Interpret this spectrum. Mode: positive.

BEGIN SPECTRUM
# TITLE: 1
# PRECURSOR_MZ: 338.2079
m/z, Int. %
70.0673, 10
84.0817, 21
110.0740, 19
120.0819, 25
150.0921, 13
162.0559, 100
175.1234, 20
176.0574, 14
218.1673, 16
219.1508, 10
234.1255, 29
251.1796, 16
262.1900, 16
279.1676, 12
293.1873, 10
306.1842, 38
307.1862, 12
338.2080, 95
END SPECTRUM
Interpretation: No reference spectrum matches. Candidate ion formulas, none certain: C17H28N3O4+, score 0.15. Mass differences fit CH4O to 306.1842, CH3NO to 293.1873. Fragments with one fitting formula: 84.0817 C5H10N+. Possible markers: 84.0817 (lysine or pipecolate immonium). Retention time: 160 s.

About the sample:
Source: Mus musculus
Mass spectrometer: maXis
Preparation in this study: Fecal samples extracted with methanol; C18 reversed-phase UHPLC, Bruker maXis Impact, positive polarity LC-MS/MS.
Run details: method: C18 RP-UHPLC, positive mode, maXis Impact; material: feces; extract: methanol
Title: SEED Mouse Fecal
Keywords: mouse, fecal, SEED
MassIVE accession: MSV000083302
